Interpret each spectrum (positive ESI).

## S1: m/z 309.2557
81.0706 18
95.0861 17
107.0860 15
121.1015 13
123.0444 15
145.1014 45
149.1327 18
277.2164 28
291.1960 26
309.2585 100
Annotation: By mass alone: 149.1327 C11H17+, 145.1014 C11H13+, 81.0706 C6H9+. No formula scored well. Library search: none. It comes off at 8.1 min.

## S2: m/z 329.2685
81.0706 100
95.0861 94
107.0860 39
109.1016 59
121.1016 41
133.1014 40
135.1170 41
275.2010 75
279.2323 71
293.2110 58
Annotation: Best ion formula, uncertain: C19H37O4+. It comes off at 8.0 min.

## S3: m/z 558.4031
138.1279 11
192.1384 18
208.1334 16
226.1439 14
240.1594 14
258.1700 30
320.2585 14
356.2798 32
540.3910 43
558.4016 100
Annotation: By mass alone: 138.1279 C9H16N+. Ranked ion formulas (unconfirmed): C30H56NO8+ (100% of fragment height). If right, neutral C30H55NO8, [M+H]+. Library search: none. It comes off at 7.9 min.

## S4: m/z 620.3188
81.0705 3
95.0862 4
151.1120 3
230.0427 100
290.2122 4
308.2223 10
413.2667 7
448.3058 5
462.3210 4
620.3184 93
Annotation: Ranked ion formulas (unconfirmed): C29H51NO11P+ (93% of fragment height). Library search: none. It comes off at 8.0 min.

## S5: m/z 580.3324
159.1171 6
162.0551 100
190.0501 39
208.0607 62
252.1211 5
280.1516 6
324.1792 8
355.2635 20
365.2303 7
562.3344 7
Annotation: By mass alone: 159.1171 C12H15+. No formula scored well. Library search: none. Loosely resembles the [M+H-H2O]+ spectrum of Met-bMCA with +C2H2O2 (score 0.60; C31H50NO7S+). It comes off at 8.0 min.

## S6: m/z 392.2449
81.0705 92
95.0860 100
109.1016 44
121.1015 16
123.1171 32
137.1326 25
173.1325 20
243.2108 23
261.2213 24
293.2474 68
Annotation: Ion C19H38NO5S+, likely [M+NH4]+ of C19H34O5S; structure open. It comes off at 8.2 min.

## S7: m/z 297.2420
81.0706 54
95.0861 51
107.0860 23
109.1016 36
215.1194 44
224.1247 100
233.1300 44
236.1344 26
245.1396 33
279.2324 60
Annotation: Mass differences fit H2O to 279.2324. Composition C18H33O3+; not identified further. It comes off at 8.1 min.

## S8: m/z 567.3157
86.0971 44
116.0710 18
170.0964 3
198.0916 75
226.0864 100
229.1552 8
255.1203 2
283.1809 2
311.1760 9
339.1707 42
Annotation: Best ion formula, uncertain: C31H43N4O6+. A better scan would help confirm this. It comes off at 8.0 min.

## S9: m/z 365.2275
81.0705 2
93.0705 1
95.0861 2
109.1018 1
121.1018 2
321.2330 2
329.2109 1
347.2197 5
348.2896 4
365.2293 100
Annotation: By mass alone: 121.1018 C9H13+, 95.0861 C7H11+, 81.0705 C6H9+. No formula scored well. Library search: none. It comes off at 7.9 min.

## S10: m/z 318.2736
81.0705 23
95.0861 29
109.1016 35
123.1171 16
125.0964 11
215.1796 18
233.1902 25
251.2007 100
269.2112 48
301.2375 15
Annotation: By mass alone: 109.1016 C8H13+, 95.0861 C7H11+, 81.0705 C6H9+. No formula scored well. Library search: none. It comes off at 8.2 min.

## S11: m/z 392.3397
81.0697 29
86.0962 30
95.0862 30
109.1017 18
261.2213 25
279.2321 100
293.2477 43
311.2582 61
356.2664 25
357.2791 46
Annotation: By mass alone: 95.0862 C7H11+, 86.0962 C5H12N+, 81.0697 C6H9+. Possible markers: 86.0962 (leucine or isoleucine immonium). No formula scored well. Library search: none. It comes off at 7.9 min.

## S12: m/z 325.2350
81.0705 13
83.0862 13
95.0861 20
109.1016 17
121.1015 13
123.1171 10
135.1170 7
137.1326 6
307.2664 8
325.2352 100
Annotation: Best ion formula, uncertain: C17H34NaO4+. It comes off at 7.9 min.

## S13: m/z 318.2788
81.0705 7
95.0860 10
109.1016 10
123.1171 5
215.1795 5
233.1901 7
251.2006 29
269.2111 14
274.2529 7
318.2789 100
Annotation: Best ion formula, uncertain: C21H36NO+. It comes off at 8.2 min.
Possible structures for C21H35NO [M+H]+ (probability): Funtumine, CC(=O)C1CCC2C3CCC4CC(N)CCC4(C)C3CCC12C (21%); CC(N)C1CCC2C3CC=C4CC(O)CCC4(C)C3CCC12C (7%); CC(O)C1CCC2C3C=CC4CC(N)CCC4(C)C3CCC12C (6%); CC(O)C1CCC2C3CC=C4CC(N)CCC4(C)C3CCC12C (4%); something else (62%)

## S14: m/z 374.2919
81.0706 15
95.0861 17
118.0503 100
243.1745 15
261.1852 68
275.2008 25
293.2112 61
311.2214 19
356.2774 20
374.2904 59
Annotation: Best ion formula, uncertain: C20H40NO5+. It comes off at 8.2 min.

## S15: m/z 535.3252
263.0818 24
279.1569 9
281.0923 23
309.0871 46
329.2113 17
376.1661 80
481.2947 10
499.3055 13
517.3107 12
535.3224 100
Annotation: Mass differences fit 2 H2O to 499.3055, 3 H2O to 481.2947. No formula scored well. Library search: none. It comes off at 8.1 min.

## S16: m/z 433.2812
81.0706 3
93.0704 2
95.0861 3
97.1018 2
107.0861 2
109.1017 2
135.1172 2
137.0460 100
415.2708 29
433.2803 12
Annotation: Mass differences fit H2O to 415.2708. Best ion formula, uncertain: C23H37N4O4+. It comes off at 7.9 min.

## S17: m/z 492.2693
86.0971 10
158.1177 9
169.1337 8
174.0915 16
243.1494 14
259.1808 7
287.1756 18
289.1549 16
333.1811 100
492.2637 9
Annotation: Best ion formula, uncertain: C25H38N3O7+. It comes off at 8.1 min.

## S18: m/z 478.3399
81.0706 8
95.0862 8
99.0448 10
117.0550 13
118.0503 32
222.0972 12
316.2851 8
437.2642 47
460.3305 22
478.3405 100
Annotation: Mass differences fit H2O to 460.3305. By mass alone: 118.0503 C4H8NO3+, 117.0550 C5H9O3+, 99.0448 C5H7O2+. No formula scored well. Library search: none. It comes off at 8.0 min.

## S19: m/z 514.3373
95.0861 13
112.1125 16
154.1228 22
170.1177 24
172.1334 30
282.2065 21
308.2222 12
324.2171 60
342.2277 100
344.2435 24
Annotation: Ranked ion formulas (unconfirmed): C27H48NO8+ (100% of fragment height). Under C27H48NO8+: peaks explained: 344.2435 C18H34NO5+, 342.2277 C18H32NO5+, 324.2171 C18H30NO4+, 172.1334 C9H18NO2+. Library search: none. It comes off at 8.3 min.

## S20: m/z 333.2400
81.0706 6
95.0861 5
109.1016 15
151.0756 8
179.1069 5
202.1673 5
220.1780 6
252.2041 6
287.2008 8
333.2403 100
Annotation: By mass alone: 109.1016 C8H13+, 95.0861 C7H11+, 81.0706 C6H9+. No formula scored well. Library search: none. It comes off at 8.1 min.

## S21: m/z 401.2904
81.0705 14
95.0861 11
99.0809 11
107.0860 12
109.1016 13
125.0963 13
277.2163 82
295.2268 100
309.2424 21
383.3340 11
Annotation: By mass alone: 109.1016 C8H13+, 107.0860 C8H11+, 81.0705 C6H9+. Ranked ion formulas (unconfirmed): C22H41O6+ (80% of fragment height). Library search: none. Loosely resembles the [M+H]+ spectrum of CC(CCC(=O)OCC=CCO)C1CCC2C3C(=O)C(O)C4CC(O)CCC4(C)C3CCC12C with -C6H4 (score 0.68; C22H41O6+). It comes off at 7.8 min.

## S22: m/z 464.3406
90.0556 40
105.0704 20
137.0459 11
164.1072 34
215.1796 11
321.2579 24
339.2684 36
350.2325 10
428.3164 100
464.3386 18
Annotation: Likely Ala-DCA, CC(NC(=O)CCC(C)C1CCC2C3CCC4CC(O)CCC4(C)C3CC(O)C12C)C(=O)O or a close isomer (C27H45NO5, [M+H]+). It comes off at 7.9 min.

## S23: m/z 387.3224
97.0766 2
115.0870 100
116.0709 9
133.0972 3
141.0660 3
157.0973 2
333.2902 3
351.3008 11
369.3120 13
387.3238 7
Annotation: Mass differences fit H2O to 369.3120, 2 H2O to 351.3008. [M+H]+ of C21H42N2O4; a weak lead is 3-hydroxyhexadecanoyl ornithine, CCCCCCCCCCCCCC(O)CC(=O)NC(CCCN)C(=O)O or something close to it. It comes off at 8.1 min.
Possible structures for C21H42N2O4 [M+H]+ (probability): 3-hydroxyhexadecanoyl ornithine, CCCCCCCCCCCCCC(O)CC(=O)NC(CCCN)C(=O)O (62%); something else (38%)

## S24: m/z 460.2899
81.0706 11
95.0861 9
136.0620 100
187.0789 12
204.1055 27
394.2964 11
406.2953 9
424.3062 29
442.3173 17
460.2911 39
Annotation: By mass alone: 95.0861 C7H11+, 81.0706 C6H9+. No formula scored well. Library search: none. It comes off at 8.0 min.

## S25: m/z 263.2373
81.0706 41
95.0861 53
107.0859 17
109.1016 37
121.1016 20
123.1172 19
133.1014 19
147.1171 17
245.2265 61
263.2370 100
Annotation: Mass differences fit H2O to 245.2265. Composition C18H31O+; not identified further. Likely class: Fatty Acyls. It comes off at 8.0 min.

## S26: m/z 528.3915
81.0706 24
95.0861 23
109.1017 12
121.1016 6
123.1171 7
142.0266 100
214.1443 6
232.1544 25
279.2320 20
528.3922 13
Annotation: By mass alone: 109.1017 C8H13+, 95.0861 C7H11+, 81.0706 C6H9+. No formula scored well. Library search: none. It comes off at 8.3 min.

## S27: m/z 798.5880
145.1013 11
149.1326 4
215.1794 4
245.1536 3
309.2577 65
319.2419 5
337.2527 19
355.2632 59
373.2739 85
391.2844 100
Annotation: Likely 12-Ketolithocholic acid, CC(CCC(=O)O)C1CCC2C3CCC4CC(O)CCC4(C)C3CC(=O)C12C or a close isomer (C24H38O4, [2M+NH4]+). This ion alone may not settle the call. It comes off at 8.1 min.

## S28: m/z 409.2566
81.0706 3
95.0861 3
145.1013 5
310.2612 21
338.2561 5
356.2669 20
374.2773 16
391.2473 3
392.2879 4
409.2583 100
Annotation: Mass differences fit H2O to 391.2473. Best ion formula, uncertain: C21H38NaO6+. This ion alone may not settle the call. It comes off at 8.0 min.

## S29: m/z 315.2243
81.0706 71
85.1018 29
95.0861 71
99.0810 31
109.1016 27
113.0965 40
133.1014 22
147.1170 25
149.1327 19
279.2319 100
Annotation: By mass alone: 113.0965 C7H13O+, 95.0861 C7H11+, 81.0706 C6H9+. No formula scored well. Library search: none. It comes off at 8.3 min.

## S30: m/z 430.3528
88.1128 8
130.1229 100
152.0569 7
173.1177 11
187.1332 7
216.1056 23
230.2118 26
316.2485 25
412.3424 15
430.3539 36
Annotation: Mass differences fit H2O to 412.3424. Best ion formula, uncertain: C24H48NO5+. A better scan would help confirm this. It comes off at 7.9 min.

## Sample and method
Species: Mus musculus
Instrument: Q Exactive
Study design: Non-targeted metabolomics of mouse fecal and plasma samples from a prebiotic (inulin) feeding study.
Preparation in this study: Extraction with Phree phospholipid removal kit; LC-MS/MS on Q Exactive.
Sample metadata: extract: Phree phospholipid removal kit; treatment: inulin prebiotic; material: feces
Title: Plasma and Fecal Samples
